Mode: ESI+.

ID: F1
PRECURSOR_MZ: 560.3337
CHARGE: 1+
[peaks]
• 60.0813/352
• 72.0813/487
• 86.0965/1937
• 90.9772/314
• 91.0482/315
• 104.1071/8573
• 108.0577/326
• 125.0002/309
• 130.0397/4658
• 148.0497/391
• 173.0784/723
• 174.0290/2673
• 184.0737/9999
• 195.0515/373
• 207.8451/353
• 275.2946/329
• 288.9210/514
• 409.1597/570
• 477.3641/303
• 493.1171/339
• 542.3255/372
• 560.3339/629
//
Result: Small ions: 130.0397 C7H4N3+, 104.1071 C5H14NO+, 86.0965 C5H12N+. Possible markers: 104.1071 (choline). Elutes at 303 s.

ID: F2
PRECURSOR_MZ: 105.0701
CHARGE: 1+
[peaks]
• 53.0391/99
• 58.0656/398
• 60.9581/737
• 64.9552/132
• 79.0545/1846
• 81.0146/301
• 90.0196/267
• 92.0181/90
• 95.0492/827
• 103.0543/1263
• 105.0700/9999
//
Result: The ion is C8H9+. A better scan would help confirm this. Elutes at 304 s.

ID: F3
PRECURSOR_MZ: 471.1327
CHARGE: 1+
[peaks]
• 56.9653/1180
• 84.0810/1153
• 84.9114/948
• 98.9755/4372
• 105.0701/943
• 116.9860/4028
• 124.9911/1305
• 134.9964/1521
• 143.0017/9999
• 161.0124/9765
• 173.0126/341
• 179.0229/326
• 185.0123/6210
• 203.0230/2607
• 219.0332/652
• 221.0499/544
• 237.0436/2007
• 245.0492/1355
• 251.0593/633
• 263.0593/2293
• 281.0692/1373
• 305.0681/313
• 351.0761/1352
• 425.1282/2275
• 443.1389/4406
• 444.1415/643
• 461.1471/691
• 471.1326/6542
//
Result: Mass differences fit CO to 443.1389, CH2O2 to 425.1282. Small ions: 105.0701 C8H9+, 84.0810 C5H10N+. Elutes at 305 s.

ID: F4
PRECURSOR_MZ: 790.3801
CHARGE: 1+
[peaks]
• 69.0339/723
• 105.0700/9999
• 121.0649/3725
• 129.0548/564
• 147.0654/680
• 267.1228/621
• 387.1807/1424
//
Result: Ion C44H56NO12+, likely [2M+NH4]+ of C22H26O6; structure open. Another ion of the same compound would help confirm this. Estimated probability 0.79. Elutes at 305 s.
Fragment ions: 387.1807: C22H27O6+ | 267.1228: C14H19O5+ | 147.0654: C6H11O4+ | 129.0548: C6H9O3+ | 121.0649: C8H9O+ | 105.0700: C8H9+ | 69.0339: C4H5O+

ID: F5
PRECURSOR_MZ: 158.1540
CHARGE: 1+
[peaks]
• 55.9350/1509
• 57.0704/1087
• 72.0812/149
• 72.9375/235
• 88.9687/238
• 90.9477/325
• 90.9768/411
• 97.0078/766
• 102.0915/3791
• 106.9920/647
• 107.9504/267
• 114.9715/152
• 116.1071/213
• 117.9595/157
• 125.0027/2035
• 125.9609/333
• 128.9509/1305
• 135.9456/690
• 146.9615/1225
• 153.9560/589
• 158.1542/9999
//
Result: Ion C9H20NO+, likely [M+H]+ of C9H19NO; structure open. Elutes at 306 s.

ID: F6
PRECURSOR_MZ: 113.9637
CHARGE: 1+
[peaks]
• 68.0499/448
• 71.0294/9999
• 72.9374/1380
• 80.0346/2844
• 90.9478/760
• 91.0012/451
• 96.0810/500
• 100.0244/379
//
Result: Reads as iron adduct ion (FeC2H4NO+). A better scan would help confirm this. Estimated probability 0.95. Elutes at 306 s.

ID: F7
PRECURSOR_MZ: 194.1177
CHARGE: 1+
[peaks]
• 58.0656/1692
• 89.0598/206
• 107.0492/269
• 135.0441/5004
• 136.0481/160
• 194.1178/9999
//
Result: [M]+ of C11H16NO2; best candidate, uncertain: (4-carboxyphenyl)methyl-trimethylazanium, C[N+](C)(C)Cc1ccc(C(=O)O)cc1. Estimated probability 0.58. Elutes at 307 s.
Chance of each structure for C11H16NO2 [M]+: (4-carboxyphenyl)methyl-trimethylazanium, C[N+](C)(C)Cc1ccc(C(=O)O)cc1 (58%) | (3-carboxyphenyl)methyl-trimethylazanium, C[N+](C)(C)Cc1cccc(C(=O)O)c1 (6%) | none of these (36%)
Fragment ions: 194.1178: precursor | 135.0441: C8H7O2+ loss of C3H9N | 107.0492: C7H7O+ loss of C4H9NO | 58.0656: C3H8N+

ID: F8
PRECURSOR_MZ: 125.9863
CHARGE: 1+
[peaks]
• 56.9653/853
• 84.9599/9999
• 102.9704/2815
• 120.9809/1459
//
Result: Reads as calcium adduct ion (CaC3H4NO2+). Estimated probability 0.65. Elutes at 307 s.

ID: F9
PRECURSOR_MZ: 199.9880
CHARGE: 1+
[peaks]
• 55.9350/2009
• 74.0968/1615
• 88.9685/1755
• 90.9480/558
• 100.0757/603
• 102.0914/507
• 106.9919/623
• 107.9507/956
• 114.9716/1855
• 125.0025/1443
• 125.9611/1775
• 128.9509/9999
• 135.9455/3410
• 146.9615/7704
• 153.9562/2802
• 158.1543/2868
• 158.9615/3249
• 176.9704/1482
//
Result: Likely inorganic or metal-containing ion. Estimated probability 0.80. Elutes at 308 s.

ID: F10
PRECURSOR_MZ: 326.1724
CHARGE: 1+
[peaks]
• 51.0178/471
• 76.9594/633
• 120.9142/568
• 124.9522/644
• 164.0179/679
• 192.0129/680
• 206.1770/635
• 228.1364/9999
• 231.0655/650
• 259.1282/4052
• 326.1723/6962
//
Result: Ion C18H25NNaO3+, likely [M+Na]+ of C18H25NO3; structure open. Another ion of the same compound would help confirm this. Estimated probability 0.72. Elutes at 308 s.
Fragment ions: 326.1723: precursor | 228.1364: C13H19NNaO+ loss of C5H6O2

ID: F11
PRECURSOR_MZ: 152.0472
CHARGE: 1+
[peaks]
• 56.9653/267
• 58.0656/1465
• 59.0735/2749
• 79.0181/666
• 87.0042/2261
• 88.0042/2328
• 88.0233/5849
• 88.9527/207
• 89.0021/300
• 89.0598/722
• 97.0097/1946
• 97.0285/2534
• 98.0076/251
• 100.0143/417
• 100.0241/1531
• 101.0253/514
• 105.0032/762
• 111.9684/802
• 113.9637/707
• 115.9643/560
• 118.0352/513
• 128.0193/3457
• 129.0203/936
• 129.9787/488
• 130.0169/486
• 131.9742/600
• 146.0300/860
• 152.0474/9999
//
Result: Tentative composition C6H11KNO+. Another ion of the same compound would help confirm this. Much of the strong signal is not assigned to this ion. Elutes at 309 s.

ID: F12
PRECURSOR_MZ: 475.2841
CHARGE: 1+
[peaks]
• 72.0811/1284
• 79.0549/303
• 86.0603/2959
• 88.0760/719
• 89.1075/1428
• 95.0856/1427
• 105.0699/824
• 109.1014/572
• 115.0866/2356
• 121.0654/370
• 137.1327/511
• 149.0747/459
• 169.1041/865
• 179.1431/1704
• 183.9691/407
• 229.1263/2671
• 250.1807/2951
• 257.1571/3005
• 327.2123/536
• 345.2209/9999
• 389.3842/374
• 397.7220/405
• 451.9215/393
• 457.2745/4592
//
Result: Ion C23H43N2O6S+, likely [M+H]+ of C23H42N2O6S; structure open. Estimated probability 0.84. Elutes at 309 s.
Fragment ions: 457.2745: C23H41N2O5S+ loss of H2O | 345.2209: C17H33N2O3S+ | 257.1571: C14H25O2S+ | 250.1807: C15H24NO2+ | 229.1263: C12H21O2S+ | 179.1431: C12H19O+ | 169.1041: C10H17S+ | 149.0747: C5H13N2OS+ | 137.1327: C10H17+ | 115.0866: C5H11N2O+ | 109.1014: C8H13+ | 105.0699: C8H9+ | 95.0856: C7H11+ | 89.1075: C4H13N2+ | 88.0760: C4H10NO+ | 86.0603: C4H8NO+ | 72.0811: C4H10N+

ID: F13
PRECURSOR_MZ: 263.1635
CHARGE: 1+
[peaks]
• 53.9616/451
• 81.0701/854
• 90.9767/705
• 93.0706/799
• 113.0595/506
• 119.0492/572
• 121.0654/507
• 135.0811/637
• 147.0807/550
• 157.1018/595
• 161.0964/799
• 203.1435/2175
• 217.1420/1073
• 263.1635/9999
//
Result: Tentative composition C16H23O3+. Estimated probability 0.67. Elutes at 310 s.
Chance of each structure for C16H22O3 [M+H]+: COC(=O)C1CCCC2Cc3occ(C)c3CC21C (13%) | COC(=O)C1c2ccoc2CC2(C)C(C)CCC12C (4%) | none of these (83%)
Fragment ions: 263.1635: precursor | 203.1435: C14H19O+ loss of C2H4O2 | 161.0964: C11H13O+ | 157.1018: C12H13+ | 147.0807: C10H11O+ | 135.0811: C9H11O+ | 121.0654: C8H9O+ | 119.0492: C8H7O+ | 113.0595: C6H9O2+ | 93.0706: C7H9+ | 81.0701: C6H9+

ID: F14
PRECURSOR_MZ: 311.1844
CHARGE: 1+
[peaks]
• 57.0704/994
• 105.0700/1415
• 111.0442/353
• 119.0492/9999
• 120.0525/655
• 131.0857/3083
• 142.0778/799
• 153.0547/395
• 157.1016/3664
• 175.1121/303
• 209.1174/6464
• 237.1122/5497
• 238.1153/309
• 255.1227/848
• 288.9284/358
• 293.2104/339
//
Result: Ion C17H27O5+, likely [M+H]+ of C17H26O5; structure open. A better scan would help confirm this. Estimated probability 0.73. Elutes at 311 s.
Fragment ions: 255.1227: C13H19O5+ loss of C4H8 | 237.1122: C13H17O4+ loss of C4H10O | 209.1174: C12H17O3+ | 157.1016: C12H13+ | 131.0857: C10H11+ | 119.0492: C8H7O+ | 105.0700: C8H9+ | 57.0704: C4H9+

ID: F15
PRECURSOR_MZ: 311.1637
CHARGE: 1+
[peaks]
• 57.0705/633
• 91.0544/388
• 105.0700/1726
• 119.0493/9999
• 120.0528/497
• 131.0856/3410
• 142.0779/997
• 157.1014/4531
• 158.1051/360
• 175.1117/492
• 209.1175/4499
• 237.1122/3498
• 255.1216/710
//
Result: Tentative composition C20H23O3+. A better scan would help confirm this. Estimated probability 0.80. Elutes at 312 s.
Fragment ions: 209.1175: C12H17O3+ | 175.1117: C12H15O+ | 157.1014: C12H13+ | 131.0856: C10H11+ | 119.0493: C8H7O+ | 105.0700: C8H9+ | 57.0705: C4H9+

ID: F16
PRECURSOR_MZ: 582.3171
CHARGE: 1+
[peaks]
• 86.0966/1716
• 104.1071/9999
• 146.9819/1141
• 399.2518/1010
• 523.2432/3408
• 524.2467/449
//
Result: A weak lead: PC 20:3, C28H50NO8P, [M+Na]+. Estimated probability 0.58. Elutes at 313 s.
Fragment ions: 523.2432: C25H41NaO8P+ loss of C3H9N | 146.9819: C2H5NaO4P+ | 104.1071: C5H14NO+ | 86.0966: C5H12N+

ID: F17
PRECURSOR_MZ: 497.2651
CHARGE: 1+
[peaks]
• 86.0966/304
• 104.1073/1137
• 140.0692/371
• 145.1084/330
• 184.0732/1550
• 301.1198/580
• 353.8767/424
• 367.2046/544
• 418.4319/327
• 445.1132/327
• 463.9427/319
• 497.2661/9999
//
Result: Small ions: 145.1084 C5H13N4O+, 104.1073 C5H14NO+, 86.0966 C5H12N+. Possible markers: 104.1073 (choline). Elutes at 313 s.

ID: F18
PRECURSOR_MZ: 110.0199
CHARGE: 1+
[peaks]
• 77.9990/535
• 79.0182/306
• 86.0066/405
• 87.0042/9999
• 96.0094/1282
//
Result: Reads as magnesium adduct ion (MgC2H4N3O+). Estimated probability 0.92. Elutes at 313 s.

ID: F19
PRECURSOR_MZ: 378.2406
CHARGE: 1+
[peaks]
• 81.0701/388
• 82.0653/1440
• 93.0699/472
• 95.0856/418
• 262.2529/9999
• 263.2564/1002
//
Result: The ion is C18H37NO5P+. Much of the strong signal is not assigned to this ion. Elutes at 314 s.
